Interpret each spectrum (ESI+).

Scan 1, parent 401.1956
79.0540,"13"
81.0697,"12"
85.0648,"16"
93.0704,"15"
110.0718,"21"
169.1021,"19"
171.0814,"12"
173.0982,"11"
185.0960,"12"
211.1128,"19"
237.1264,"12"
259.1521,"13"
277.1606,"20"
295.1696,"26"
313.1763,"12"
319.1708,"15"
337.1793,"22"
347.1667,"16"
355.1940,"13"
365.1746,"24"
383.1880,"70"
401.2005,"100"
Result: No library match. No confident formula. Precursor loses 2 H2O to 365.1746, CH2O2 + H2O to 337.1793. Low-mass fragments fit 110.0718 C5H8N3+, 93.0704 C7H9+, 85.0648 C5H9O+, 81.0697 C6H9+, 79.0540 C6H7+. The spectrum may be mixed. RT 9.7 min. Collision energy 32.

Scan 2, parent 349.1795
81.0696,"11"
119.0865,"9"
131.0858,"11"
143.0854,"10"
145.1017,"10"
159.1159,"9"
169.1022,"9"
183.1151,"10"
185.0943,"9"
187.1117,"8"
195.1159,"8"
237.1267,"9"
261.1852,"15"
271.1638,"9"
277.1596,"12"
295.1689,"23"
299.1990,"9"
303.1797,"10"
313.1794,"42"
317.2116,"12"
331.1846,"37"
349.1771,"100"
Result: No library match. No confident formula. Low-mass fragments fit 145.1017 C11H13+, 143.0854 C11H11+, 131.0858 C10H11+, 81.0696 C6H9+. The spectrum may be mixed. RT 9.8 min. Collision energy 32.

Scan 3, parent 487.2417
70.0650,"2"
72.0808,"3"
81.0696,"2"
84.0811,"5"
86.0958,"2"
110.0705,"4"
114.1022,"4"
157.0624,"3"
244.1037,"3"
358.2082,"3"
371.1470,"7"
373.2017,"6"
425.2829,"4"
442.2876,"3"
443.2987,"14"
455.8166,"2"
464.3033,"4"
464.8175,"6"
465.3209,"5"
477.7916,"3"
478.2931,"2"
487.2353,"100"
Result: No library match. No confident formula. Low-mass fragments fit 114.1022 C5H12N3+, 84.0811 C5H10N+, 81.0696 C6H9+, 72.0808 C4H10N+, 70.0650 C4H8N+. RT 9.9 min. Collision energy 32.

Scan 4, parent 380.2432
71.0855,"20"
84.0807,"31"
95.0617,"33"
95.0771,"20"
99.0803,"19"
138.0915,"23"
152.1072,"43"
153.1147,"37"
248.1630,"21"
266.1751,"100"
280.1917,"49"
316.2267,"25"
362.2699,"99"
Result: Ion C21H34NO5+, likely [M+H]+ of C21H33NO5; structure open. A better scan would help confirm this. Confidence 0.88. RT 9.9 min. Collision energy 32.

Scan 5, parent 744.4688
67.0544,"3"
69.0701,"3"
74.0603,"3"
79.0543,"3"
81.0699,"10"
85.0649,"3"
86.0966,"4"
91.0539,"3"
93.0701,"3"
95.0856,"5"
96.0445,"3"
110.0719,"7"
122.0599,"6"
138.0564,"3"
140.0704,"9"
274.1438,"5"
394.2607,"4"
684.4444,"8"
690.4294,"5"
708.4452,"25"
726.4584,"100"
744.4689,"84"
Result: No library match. No confident formula. Precursor loses H2O to 726.4584. Low-mass fragments fit 140.0704 C7H10NO2+, 122.0599 C7H8NO+, 81.0699 C6H9+. RT 9.9 min. Collision energy 32.

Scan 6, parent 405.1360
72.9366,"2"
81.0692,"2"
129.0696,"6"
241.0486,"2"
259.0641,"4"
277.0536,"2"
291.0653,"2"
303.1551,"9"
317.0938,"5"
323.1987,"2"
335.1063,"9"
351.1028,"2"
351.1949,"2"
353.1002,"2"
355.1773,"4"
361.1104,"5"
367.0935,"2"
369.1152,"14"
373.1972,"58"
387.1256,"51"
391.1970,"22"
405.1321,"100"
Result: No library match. No confident formula. Precursor loses H2O to 387.1256. Low-mass fragments fit 129.0696 C10H9+. The spectrum may be mixed. RT 9.9 min. Collision energy 32.

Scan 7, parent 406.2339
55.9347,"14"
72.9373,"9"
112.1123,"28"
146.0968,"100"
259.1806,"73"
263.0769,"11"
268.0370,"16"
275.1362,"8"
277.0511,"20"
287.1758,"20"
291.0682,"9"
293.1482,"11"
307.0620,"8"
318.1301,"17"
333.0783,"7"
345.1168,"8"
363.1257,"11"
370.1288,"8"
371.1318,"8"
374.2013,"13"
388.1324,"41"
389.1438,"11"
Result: Assigned ions: 287.1758 C17H23N2O2+, 259.1806 C16H23N2O+, 146.0968 C10H12N+, 112.1123 C7H14N+. Tentative composition C21H32N3O5+. Confidence 0.86. The spectrum may be mixed. RT 9.9 min. Collision energy 32.

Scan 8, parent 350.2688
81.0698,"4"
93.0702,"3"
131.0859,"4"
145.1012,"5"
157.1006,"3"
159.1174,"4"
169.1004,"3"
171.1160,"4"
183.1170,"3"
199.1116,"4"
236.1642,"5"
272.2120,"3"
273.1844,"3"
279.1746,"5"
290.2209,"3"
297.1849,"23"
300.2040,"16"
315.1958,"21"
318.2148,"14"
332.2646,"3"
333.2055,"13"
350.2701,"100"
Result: Peaks explained: 236.1642 C14H22NO2+, 145.1012 C11H13+, 131.0859 C10H11+, 81.0698 C6H9+. Tentative composition C21H36NO3+. RT 9.9 min. Collision energy 32.

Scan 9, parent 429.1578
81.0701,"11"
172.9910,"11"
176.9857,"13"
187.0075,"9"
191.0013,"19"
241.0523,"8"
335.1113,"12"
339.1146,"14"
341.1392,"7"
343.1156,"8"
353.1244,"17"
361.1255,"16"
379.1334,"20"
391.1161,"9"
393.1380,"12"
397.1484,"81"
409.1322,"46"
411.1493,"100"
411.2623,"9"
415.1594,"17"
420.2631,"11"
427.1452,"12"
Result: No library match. No confident formula. Low-mass fragments fit 81.0701 C6H9+. The spectrum may be mixed. RT 10.0 min. Collision energy 32.

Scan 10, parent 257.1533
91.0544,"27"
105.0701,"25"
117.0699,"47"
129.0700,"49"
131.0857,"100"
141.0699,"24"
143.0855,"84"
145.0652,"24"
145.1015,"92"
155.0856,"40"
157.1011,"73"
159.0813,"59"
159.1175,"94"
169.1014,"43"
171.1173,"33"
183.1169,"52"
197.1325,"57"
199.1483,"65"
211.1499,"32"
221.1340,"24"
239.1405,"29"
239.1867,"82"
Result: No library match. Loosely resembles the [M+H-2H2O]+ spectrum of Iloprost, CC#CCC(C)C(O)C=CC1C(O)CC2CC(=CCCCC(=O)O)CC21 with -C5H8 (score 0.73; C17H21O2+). Ranked ion formulas (unconfirmed): C17H21O2+ 0.92. If C17H21O2+: peaks explained: 159.1175 C12H15+, 145.1015 C11H13+, 131.0857 C10H11+. Precursor loses C2H4O2 to 197.1325. The spectrum may be mixed. RT 10.0 min. Collision energy 32.

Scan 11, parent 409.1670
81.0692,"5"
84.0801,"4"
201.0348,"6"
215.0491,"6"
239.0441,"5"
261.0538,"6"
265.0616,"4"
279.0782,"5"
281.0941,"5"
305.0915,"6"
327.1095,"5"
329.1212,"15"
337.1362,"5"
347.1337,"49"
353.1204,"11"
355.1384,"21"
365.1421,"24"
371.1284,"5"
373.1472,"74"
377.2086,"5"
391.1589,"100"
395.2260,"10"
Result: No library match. Ranked ion formulas (unconfirmed): C19H23F2N4O4+ 0.24. Precursor loses 2 H2O to 373.1472. RT 10.0 min. Collision energy 32.

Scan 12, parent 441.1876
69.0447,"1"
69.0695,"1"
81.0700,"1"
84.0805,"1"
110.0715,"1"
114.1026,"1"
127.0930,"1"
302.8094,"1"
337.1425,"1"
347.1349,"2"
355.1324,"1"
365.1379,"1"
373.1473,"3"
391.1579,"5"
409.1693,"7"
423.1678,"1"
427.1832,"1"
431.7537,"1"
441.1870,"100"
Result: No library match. No confident formula. Low-mass fragments fit 110.0715 C5H8N3+, 84.0805 C5H10N+, 81.0700 C6H9+, 69.0695 C5H9+, 69.0447 C3H5N2+. RT 10.0 min. Collision energy 32.

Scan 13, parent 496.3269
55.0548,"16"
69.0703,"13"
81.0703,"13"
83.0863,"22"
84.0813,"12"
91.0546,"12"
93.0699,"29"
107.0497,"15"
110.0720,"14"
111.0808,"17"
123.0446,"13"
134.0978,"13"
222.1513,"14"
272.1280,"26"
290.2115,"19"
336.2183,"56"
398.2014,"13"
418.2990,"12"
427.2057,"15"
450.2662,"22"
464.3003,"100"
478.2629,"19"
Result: Ion C27H46NO7+, likely [M+H]+ of C27H45NO7; structure open. Confidence 0.79. The spectrum may be mixed. RT 10.1 min. Collision energy 32.

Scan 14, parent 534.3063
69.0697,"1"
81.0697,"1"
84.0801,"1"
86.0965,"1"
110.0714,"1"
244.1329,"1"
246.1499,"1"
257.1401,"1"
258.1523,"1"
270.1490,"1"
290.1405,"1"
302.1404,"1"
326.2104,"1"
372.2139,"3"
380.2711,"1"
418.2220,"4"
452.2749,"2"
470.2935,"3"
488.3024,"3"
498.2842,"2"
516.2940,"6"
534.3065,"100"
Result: Fragment formulas: 498.2842 C29H40NO6+, 488.3024 C28H42NO6+, 418.2220 C23H32NO6+, 86.0965 C5H12N+. Composition C29H44NO8+; not identified further. Confidence 0.93. RT 10.2 min. Collision energy 32.

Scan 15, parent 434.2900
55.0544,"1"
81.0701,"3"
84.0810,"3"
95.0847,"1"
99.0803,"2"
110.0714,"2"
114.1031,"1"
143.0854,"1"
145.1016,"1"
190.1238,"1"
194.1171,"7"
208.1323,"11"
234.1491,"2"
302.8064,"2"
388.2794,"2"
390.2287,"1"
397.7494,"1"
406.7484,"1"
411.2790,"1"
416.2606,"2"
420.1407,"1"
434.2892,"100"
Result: Fragment formulas: 194.1171 C11H16NO2+, 84.0810 C5H10N+. Tentative composition C25H40NO5+. Confidence 0.86. RT 10.2 min. Collision energy 32.
Candidates, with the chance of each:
manoalide, CC(=CCCC1=CCC(C2=CC(=O)OC2O)OC1O)CCC1=C(C)CCCC1(C)C as [M+NH4]+: 0.26
CC(C=CC1CC2(CCO1)OC2C)=CCC1OC(C)C(NC(=O)C=CC(C)O)CC1C as [M+H]+: 0.08
C=C(C)C1(CCC(C)=CCCC2=CCC(C3=CC(=O)OC3O)OC2O)CCCC1C as [M+NH4]+: 0.04
not listed: 0.62

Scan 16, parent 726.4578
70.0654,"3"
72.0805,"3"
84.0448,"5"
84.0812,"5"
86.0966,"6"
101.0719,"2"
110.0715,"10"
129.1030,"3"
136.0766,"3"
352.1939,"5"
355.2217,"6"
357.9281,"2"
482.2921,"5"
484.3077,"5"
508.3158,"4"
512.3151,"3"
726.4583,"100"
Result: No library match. No confident formula. Low-mass fragments fit 110.0715 C5H8N3+, 86.0966 C5H12N+, 84.0812 C5H10N+, 84.0448 C4H6NO+, 72.0805 C4H10N+. RT 10.2 min. Collision energy 32.

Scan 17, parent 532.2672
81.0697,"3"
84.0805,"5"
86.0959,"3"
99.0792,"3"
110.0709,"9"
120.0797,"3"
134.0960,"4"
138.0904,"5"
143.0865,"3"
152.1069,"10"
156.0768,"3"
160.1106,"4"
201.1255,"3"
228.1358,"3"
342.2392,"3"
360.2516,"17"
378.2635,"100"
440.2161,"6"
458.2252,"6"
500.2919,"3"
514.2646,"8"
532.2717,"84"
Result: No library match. No confident formula. Low-mass fragments fit 152.1069 C9H14NO+, 110.0709 C5H8N3+, 84.0805 C5H10N+. RT 10.2 min. Collision energy 32.

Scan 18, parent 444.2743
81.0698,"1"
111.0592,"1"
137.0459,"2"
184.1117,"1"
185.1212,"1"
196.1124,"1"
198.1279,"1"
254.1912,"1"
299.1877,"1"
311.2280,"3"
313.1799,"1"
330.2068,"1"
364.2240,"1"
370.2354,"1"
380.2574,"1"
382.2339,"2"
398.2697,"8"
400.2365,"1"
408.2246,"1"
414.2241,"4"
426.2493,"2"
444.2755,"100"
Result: Tentative composition C26H38NO5+. Confidence 0.65. RT 10.2 min. Collision energy 32.
Candidates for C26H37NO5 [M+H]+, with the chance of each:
CC(C)C1=CC23CCC4C(C)(C(=O)O)CCCC4(C)C2CC1C1C(=O)N(CCO)C(=O)C13: 0.14
CC(=CCC1=C(O)C(NC(C(=O)O)C(C)C)=CC(=O)C1=O)CCC1(C)CCC=C(C)C1C: 0.09
C=C1C(C)CCCC1(C)CCC(C)=CCC1=C(O)C(NC(C(=O)O)C(C)C)=CC(=O)C1=O: 0.06
not listed: 0.71

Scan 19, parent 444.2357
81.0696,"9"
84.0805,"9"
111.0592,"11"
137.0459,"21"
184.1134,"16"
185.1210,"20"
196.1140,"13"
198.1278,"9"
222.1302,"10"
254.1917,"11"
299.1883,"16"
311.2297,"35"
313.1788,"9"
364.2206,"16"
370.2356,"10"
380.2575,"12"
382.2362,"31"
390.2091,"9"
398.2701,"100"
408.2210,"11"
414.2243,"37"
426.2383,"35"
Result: Tentative composition C23H35NNaO6+. Another ion of the same compound would help confirm this. The spectrum may be mixed. RT 10.2 min. Collision energy 32.

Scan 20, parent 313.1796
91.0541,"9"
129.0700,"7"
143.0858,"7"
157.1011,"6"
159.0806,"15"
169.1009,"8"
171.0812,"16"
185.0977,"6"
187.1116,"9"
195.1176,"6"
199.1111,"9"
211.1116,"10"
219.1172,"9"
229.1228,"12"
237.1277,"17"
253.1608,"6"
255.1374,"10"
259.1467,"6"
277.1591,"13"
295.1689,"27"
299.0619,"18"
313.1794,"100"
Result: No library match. No confident formula. Precursor loses H2O to 295.1689, 2 H2O to 277.1591. Low-mass fragments fit 169.1009 C13H13+, 157.1011 C12H13+, 143.0858 C11H11+, 129.0700 C10H9+, 91.0541 C7H7+. RT 10.2 min. Collision energy 32.

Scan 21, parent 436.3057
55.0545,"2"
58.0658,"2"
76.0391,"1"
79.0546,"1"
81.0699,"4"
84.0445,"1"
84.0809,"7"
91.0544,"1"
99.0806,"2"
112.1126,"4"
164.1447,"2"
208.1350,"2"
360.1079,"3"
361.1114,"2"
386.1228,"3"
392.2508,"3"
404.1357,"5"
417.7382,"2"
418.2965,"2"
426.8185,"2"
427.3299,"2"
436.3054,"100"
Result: Assigned ions: 112.1126 C7H14N+, 99.0806 C6H11O+, 84.0809 C5H10N+, 81.0699 C6H9+. Tentative composition C25H42NO5+. RT 10.2 min. Collision energy 32.

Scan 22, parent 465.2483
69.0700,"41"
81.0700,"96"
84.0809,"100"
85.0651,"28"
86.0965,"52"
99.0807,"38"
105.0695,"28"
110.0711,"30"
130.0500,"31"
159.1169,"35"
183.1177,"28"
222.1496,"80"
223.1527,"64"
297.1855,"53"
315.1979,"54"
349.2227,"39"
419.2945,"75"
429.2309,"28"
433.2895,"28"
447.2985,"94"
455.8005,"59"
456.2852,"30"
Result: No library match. No confident formula. Low-mass fragments fit 99.0807 C6H11O+, 86.0965 C5H12N+, 84.0809 C5H10N+, 81.0700 C6H9+, 69.0700 C5H9+. The spectrum may be mixed. RT 10.2 min. Collision energy 32.

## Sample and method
Source: Homo sapiens
MS platform: Thermo Q Exactive HF-X Orbitrap
Birth outcome: Not-live birth
Clinical group: low semen quality
Material: seminal plasma
This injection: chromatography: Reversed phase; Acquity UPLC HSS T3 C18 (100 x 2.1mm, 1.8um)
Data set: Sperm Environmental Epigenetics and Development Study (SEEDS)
